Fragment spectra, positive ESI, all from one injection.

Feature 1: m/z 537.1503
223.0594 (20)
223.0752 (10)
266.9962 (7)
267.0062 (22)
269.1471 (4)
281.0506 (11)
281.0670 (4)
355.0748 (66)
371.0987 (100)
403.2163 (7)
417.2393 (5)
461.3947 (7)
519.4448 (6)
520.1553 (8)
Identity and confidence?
Likely siloxane background ion. RT 179 s.

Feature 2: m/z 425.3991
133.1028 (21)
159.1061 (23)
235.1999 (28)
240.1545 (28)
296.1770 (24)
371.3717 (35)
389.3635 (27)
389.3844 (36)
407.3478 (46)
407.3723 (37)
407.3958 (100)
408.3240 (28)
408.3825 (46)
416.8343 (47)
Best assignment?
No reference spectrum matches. No formula scored well. RT 179 s.

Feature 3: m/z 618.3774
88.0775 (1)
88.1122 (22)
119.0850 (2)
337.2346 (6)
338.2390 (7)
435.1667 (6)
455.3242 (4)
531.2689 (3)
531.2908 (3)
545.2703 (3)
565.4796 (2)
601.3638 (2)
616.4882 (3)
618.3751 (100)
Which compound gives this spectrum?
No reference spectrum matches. No formula scored well. Small ions: 119.0850 C9H11+, 88.1122 C5H14N+. RT 183 s.

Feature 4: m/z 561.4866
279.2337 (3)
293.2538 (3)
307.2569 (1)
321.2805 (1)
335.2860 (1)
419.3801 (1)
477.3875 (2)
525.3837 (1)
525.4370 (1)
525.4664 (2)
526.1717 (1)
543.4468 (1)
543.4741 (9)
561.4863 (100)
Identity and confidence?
Best ion formula, uncertain: C36H65O4+. This scan alone may not settle the call. RT 189 s.

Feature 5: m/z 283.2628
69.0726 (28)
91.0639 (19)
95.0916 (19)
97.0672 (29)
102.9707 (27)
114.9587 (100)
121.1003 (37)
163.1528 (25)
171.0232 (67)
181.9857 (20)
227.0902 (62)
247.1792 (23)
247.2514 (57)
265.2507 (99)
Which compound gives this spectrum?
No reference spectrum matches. No formula scored well. Mass differences fit H2O to 265.2507. RT 186 s.

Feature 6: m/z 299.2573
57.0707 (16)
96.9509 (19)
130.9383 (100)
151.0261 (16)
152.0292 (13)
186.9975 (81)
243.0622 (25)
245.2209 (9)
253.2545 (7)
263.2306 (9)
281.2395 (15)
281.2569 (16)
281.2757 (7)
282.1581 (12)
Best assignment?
Best ion formula, uncertain: C18H35O3+. This scan alone may not settle the call. Much of the strong signal is not assigned to this ion. RT 183 s.

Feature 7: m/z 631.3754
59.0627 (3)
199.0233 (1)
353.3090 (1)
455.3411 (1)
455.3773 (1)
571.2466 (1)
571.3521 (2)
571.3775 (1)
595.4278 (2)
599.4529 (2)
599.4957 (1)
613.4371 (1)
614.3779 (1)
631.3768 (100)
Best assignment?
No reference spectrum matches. No formula scored well. Mass differences fit C2H4O2 to 571.3521, C6H8O6 to 455.3411. RT 188 s.

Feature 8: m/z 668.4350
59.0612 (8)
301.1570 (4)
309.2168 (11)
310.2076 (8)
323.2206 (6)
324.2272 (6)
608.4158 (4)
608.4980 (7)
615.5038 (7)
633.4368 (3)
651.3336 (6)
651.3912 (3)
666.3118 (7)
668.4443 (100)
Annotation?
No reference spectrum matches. No formula scored well. Mass differences fit C2H4O2 to 608.4158. Small ions: 59.0612 C2H7N2+. RT 185 s.

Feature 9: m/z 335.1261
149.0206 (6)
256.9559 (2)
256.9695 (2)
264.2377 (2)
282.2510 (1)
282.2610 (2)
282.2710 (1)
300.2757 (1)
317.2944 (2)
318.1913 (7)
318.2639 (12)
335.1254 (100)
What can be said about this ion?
Ion formula C19H20NaO4+; adduct and structure open. This ion alone may not settle the call. RT 189 s.

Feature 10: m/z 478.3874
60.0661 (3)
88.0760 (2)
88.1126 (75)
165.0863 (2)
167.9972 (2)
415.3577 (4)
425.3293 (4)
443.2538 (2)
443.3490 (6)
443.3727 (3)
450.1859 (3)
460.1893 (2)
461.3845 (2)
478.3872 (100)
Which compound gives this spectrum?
Best ion formula, uncertain: C29H52NO4+. This scan alone may not settle the call. RT 171 s.
Fragment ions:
88.1126 C5H14N+
415.3577 C28H47O2+ loss of CH5NO2
443.3490 C29H47O3+ loss of H2O + NH3
478.3872 C29H52NO4+ (precursor)

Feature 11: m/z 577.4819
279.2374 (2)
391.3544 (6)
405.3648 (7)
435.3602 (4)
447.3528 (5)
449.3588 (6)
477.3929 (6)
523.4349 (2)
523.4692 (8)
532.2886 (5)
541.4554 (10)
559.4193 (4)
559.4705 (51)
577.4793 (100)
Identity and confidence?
Ion C36H65O5+, likely [M+H]+ of C36H64O5; structure open. This scan alone may not settle the call. RT 182 s.
Fragment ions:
391.3544 C26H47O2+
477.3929 C30H53O4+
523.4349 C32H59O5+ loss of C4H6
523.4692 C33H63O4+ loss of C3H2O
559.4705 C36H63O4+ loss of H2O
577.4793 C36H65O5+ (precursor)

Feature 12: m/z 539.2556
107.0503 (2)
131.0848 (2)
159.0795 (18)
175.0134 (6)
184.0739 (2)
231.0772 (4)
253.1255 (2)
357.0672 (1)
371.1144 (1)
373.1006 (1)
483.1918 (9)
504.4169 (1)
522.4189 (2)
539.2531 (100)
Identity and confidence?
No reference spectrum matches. No formula scored well. Mass differences fit C4H8 to 483.1918. Small ions: 131.0848 C10H11+. RT 174 s.

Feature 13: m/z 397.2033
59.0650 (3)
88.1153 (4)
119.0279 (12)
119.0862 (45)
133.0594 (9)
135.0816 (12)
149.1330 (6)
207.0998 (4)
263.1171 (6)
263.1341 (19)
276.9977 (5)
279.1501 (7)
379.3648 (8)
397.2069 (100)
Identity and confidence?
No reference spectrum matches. No formula scored well. Small ions: 149.1330 C11H17+, 119.0862 C9H11+. RT 181 s.

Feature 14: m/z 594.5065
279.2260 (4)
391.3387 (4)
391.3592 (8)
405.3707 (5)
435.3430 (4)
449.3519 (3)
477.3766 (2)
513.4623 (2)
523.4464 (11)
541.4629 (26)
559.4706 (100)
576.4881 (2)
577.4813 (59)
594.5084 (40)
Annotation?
Ion C36H68NO5+, likely [M+NH4]+ of C36H64O5; structure open. RT 182 s.
Fragment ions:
391.3592 C26H47O2+
405.3707 C27H49O2+
541.4629 C36H61O3+ loss of 2 H2O + NH3
559.4706 C36H63O4+ loss of H2O + NH3
577.4813 C36H65O5+ loss of NH3
594.5084 C36H68NO5+ (precursor)

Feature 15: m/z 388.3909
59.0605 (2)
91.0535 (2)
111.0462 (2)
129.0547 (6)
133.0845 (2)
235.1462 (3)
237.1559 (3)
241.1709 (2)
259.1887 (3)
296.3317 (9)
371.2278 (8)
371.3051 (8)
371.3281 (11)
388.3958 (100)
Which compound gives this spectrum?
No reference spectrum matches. No formula scored well. Small ions: 91.0535 C7H7+, 59.0605 C2H7N2+. RT 184 s.

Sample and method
Run details: method: reversed-phase LC-MS QTOF positive mode; run type: pooled QC
Study: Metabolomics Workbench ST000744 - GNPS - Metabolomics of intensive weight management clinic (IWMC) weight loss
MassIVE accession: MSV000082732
